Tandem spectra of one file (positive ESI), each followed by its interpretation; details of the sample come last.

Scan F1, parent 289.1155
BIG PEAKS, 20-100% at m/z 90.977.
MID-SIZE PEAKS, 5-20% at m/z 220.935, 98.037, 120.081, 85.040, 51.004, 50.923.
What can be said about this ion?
Composition C13H18N2NaO4+; not identified further. This ion alone may not settle the call. RT 172 s.

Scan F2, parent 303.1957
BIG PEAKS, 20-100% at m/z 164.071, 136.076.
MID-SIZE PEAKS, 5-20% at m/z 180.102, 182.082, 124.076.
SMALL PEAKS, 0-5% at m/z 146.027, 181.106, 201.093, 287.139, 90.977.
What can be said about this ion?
Best ion formula, uncertain: C19H27O3+. This ion alone may not settle the call. Much of the strong signal is not assigned to this ion. RT 174 s.

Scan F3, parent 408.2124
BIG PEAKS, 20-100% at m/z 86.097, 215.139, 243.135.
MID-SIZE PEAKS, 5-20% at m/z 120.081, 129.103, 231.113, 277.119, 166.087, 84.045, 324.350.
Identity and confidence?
Tentatively Ile-Glu-Phe, CCC(C)C(N)C(=O)NC(CCC(=O)O)C(=O)NC(Cc1ccccc1)C(=O)O or a related isomer (C20H29N3O6, [M+H]+). (p = 0.52). RT 174 s.
Annotated peaks: 84.045 = C4H6NO+; 86.097 = C5H12N+; 120.081 = C8H10N+; 129.103 = C6H13N2O+; 166.087 = C9H12NO2+; 215.139 = C10H19N2O3+; 231.113 = C13H15N2O2+; 277.119 = C14H17N2O4+
Structure candidates for C20H29N3O6 [M+H]+, most likely first: Ile-Glu-Phe, CCC(C)C(N)C(=O)NC(CCC(=O)O)C(=O)NC(Cc1ccccc1)C(=O)O, p=34%; Leu-Glu-Phe, CC(C)CC(N)C(=O)NC(CCC(=O)O)C(=O)NC(Cc1ccccc1)C(=O)O, p=9%; Glu-Ile-Phe, CCC(C)C(NC(=O)C(N)CCC(=O)O)C(=O)NC(Cc1ccccc1)C(=O)O, p=4%; none of these, p=53%

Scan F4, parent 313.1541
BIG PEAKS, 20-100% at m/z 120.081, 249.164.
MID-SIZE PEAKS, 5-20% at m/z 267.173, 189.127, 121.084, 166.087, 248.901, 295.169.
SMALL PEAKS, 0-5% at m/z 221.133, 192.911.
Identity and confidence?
[M+H]+ of C18H20N2O3; probably Phe-Phe, NC(Cc1ccccc1)C(=O)NC(Cc1ccccc1)C(=O)O or a near isomer. Likely class: Carboxylic acids and derivatives. (p = 0.84). RT 175 s.
Annotated peaks: 120.081 = C8H10N+; 166.087 = C9H12NO2+; 189.127 = C13H17O+; 221.133 = C17H17+ (loss of CH4N2O3)
Structure candidates for C18H20N2O3 [M+H]+, most likely first: Phe-Phe, NC(Cc1ccccc1)C(=O)NC(Cc1ccccc1)C(=O)O, p=84%; none of these, p=16%

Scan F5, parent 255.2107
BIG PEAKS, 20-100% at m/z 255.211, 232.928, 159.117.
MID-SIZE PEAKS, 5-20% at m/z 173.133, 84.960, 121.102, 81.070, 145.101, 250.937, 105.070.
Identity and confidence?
Composition C19H27+; not identified further. (p = 0.94). RT 176 s.
Annotated peaks: 81.070 = C6H9+; 105.070 = C8H9+; 121.102 = C9H13+; 145.101 = C11H13+; 159.117 = C12H15+ (loss of C7H12); 173.133 = C13H17+ (loss of C6H10); 255.211 = C19H27+ (precursor)
Structure candidates, most likely first: Androsterone, CC12CCC3C(CCC4CC(O)CCC43C)C1CCC2=O as [M+H-2H2O]+, p=27%; CC12C=CCC1C1C(O)CC3CC(O)CCC3(C)C1CC2 as [M+H-2H2O]+, p=18%; CC12C=CCC=C1CCC1C2=CCC2(C)CCCC12 as [M+H]+, p=4%; Cetadiol, CC12CCC3C(CC=C4CC(O)CCC43C)C1CC(O)C2 as [M+H-2H2O]+, p=3%; none of these, p=48%

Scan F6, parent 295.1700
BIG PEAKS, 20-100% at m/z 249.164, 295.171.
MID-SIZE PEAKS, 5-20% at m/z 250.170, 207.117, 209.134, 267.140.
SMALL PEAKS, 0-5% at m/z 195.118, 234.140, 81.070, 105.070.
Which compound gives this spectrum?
Neutral losses: C2H4 to 267.140, CH2O2 to 249.164. Formula candidates: C20H23O2+ 0.78. If C20H23O2+: peaks explained: 249.164 C19H21+, 207.117 C16H15+, 105.070 C8H9+, 81.070 C6H9+. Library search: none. RT 176 s.

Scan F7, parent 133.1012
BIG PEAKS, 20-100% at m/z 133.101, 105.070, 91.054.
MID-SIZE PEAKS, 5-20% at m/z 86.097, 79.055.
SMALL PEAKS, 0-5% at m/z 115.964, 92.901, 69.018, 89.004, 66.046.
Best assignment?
Neutral losses: C2H4 to 105.070, C3H6 to 91.054. Fragments with one fitting formula: 105.070 C8H9+, 91.054 C7H7+, 79.055 C6H7+. No formula scored well. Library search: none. RT 178 s.

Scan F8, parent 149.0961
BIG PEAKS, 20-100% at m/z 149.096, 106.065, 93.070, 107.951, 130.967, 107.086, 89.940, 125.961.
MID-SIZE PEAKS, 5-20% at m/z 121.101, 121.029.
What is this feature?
Composition C10H13O+; not identified further. RT 179 s.

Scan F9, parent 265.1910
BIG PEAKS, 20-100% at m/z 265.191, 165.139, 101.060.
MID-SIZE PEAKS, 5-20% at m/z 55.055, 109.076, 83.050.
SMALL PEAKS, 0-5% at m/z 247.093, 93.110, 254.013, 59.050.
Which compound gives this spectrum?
Best ion formula, uncertain: C15H25N2O2+. (p = 0.63). RT 179 s.
Annotated peaks: 55.055 = C4H7+; 83.050 = C5H7O+; 101.060 = C5H9O2+; 109.076 = C6H9N2+; 165.139 = C10H17N2+; 265.191 = C15H25N2O2+ (precursor)

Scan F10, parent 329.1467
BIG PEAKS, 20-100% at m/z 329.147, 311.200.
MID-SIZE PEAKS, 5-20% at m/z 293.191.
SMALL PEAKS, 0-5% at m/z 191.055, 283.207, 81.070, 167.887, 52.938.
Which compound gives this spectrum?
Best ion formula, uncertain: C16H22N2NaO4+. A better scan would help confirm this. RT 181 s.

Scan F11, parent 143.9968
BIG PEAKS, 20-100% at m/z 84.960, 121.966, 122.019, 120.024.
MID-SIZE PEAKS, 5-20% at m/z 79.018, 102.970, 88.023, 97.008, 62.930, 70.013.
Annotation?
Likely inorganic or metal-containing ion. (p = 0.80). RT 181 s.

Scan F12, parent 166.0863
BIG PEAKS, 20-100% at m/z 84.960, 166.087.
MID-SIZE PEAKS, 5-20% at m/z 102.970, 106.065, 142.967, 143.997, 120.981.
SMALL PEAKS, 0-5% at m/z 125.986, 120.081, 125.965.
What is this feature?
Composition C9H12NO2+; not identified further. Much of the strong signal is not assigned to this ion. RT 182 s.

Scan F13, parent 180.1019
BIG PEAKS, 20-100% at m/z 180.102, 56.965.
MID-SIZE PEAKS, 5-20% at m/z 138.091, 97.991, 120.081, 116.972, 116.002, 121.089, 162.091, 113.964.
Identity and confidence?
Composition C10H14NO2+; not identified further. RT 182 s.

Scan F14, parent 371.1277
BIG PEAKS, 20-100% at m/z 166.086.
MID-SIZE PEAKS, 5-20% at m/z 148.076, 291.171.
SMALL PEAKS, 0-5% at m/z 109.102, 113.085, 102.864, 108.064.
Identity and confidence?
Neutral losses: SO3 to 291.171. Formula candidates: C16H23N2O6S+ 0.24. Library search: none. RT 183 s.

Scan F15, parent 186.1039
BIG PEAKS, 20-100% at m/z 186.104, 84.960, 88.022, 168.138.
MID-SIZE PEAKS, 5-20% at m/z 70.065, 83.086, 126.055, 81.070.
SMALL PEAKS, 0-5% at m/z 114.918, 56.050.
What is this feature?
Fragments with one fitting formula: 83.086 C6H11+, 81.070 C6H9+, 70.065 C4H8N+, 56.050 C3H6N+. No formula scored well. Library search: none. RT 186 s.

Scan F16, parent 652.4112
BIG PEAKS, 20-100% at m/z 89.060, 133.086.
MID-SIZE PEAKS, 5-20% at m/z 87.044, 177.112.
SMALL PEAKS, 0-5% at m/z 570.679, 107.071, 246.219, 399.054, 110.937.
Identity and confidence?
Likely HO-PEG14-OH, OCCOCCOCCOCCOCCOCCOCCOCCOCCOCCOCCOCCOCCOCCO (C28H58O15, [M+NH4]+). Likely class: Organooxygen compounds. (p = 0.86). RT 186 s.
Annotated peaks: 87.044 = C4H7O2+; 89.060 = C4H9O2+ (*CCOCCO); 133.086 = C6H13O3+ (*CCOCCOCCO); 177.112 = C8H17O4+ (*CCOCCOCCOCCO)
Structure candidates for C28H58O15 [M+NH4]+, most likely first: HO-PEG14-OH, OCCOCCOCCOCCOCCOCCOCCOCCOCCOCCOCCOCCOCCOCCO, p=86%; none of these, p=14%

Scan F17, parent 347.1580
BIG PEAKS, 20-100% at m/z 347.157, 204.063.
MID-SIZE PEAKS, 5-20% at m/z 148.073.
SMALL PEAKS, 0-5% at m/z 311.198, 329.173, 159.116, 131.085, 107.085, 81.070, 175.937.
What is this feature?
Best ion formula, uncertain: C16H24N2NaO5+. A better scan would help confirm this. (p = 0.72). RT 187 s.
Annotated peaks: 107.085 = C8H11+; 131.085 = C10H11+; 148.073 = C7H11NNaO+; 159.116 = C12H15+; 204.063 = C9H11NNaO3+; 347.157 = C16H24N2NaO5+ (precursor)

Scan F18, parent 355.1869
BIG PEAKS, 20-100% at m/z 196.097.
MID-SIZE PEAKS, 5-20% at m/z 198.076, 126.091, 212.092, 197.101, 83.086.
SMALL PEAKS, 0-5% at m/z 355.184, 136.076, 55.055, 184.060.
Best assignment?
Best ion formula, uncertain: C17H27N2O6+. This ion alone may not settle the call. (p = 0.55). RT 187 s.
Annotated peaks: 83.086 = C6H11+; 126.091 = C7H12NO+; 196.097 = C10H14NO3+; 198.076 = C9H12NO4+; 212.092 = C10H14NO4+; 355.184 = C17H27N2O6+ (precursor)

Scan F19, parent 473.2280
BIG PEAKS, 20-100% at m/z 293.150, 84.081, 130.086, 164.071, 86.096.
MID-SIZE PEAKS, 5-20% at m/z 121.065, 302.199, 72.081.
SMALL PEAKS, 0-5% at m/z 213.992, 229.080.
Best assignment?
Formula candidates: C25H33N2O7+ 0.75. If C25H33N2O7+: main product ions: 293.150 C15H21N2O4+, 164.071 C9H10NO2+, 130.086 C6H12NO2+, 121.065 C8H9O+, 86.096 C5H12N+, 84.081 C5H10N+, 72.081 C4H10N+. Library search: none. RT 188 s.

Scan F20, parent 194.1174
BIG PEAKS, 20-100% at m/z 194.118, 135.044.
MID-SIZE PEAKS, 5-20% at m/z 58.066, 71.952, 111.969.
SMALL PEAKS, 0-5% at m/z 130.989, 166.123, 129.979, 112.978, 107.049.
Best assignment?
C11H16NO2+; most likely C11H16NO2 as [M]+. No structure assigned. (p = 0.80). RT 189 s.
Annotated peaks: 58.066 = C3H8N+; 107.049 = C7H7O+ (loss of C4H9NO); 135.044 = C8H7O2+ (loss of C3H9N); 166.123 = C10H16NO+ (loss of CO); 194.118 = C11H16NO2+ (precursor)
Structure candidates for C11H16NO2 [M]+, most likely first: (4-carboxyphenyl)methyl-trimethylazanium, C[N+](C)(C)Cc1ccc(C(=O)O)cc1, p=48%; (3-carboxyphenyl)methyl-trimethylazanium, C[N+](C)(C)Cc1cccc(C(=O)O)c1, p=3%; none of these, p=49%

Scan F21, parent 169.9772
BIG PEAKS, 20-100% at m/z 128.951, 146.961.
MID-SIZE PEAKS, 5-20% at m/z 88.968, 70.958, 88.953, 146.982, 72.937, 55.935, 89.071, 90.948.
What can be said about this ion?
Likely inorganic or metal-containing ion. (p = 0.80). RT 189 s.

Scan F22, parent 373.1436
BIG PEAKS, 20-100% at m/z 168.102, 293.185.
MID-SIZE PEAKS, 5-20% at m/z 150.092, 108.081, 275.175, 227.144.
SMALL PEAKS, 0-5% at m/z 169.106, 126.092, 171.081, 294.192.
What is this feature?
Fragments with one fitting formula: 150.092 C9H12NO+, 108.081 C7H10N+. No formula scored well. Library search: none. RT 189 s.

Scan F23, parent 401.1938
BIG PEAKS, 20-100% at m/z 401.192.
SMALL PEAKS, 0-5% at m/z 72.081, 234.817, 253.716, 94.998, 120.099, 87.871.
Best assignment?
Best ion formula, uncertain: C21H30NaO6+. A better scan would help confirm this. RT 190 s.

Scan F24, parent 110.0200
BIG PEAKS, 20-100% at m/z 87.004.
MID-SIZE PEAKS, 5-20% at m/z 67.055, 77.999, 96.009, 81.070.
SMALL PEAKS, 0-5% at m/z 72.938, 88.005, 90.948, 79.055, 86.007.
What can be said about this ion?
Likely magnesium adduct ion: MgC2H4N3O+. A better scan would help confirm this. (p = 0.90). RT 192 s.

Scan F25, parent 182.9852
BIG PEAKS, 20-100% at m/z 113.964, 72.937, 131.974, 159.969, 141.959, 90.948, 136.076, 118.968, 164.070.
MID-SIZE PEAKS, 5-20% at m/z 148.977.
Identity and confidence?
Likely inorganic or metal-containing ion. (p = 0.80). RT 192 s.

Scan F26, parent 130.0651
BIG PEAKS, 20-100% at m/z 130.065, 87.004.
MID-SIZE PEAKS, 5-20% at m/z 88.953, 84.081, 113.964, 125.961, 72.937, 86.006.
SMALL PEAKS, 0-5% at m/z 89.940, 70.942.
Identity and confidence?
Best ion formula, uncertain: C9H8N+. The call may need more than this one scan. RT 193 s.

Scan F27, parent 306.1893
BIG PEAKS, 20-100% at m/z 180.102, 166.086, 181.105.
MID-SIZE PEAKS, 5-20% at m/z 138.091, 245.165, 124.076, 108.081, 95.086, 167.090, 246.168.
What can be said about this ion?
Best ion formula, uncertain: C17H25N2O3+. What was isolated is the M+1 isotope of that ion. (p = 0.83). RT 195 s.

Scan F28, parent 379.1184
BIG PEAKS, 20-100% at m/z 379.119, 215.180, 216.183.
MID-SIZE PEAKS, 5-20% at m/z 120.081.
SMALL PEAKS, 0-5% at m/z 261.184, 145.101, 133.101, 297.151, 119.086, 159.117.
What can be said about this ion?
Fragments with one fitting formula: 145.101 C11H13+, 120.081 C8H10N+. No formula scored well. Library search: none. RT 196 s.

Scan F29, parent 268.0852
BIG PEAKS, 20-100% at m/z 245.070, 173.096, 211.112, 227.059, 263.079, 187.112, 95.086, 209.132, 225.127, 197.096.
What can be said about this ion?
Likely calcium adduct ion: CaC11H18NO4+. (p = 0.61). RT 196 s.

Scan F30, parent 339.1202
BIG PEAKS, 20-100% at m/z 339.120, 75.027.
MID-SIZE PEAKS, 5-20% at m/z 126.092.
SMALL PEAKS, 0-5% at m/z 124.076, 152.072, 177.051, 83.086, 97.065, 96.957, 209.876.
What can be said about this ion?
Composition C18H20NaO5+; not identified further. This ion alone may not settle the call. RT 197 s.

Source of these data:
Source: Rattus norvegicus
Instrument: Q Exactive
Preparation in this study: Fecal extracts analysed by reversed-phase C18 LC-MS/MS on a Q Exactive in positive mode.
Sample: material: feces; treatment: control diet; setting: chronic disruption of rhythms
Study: ONR Primary - Rat - fecal
Keywords: ONR, Stool, metabolomics, sleep, GNPS
Accession: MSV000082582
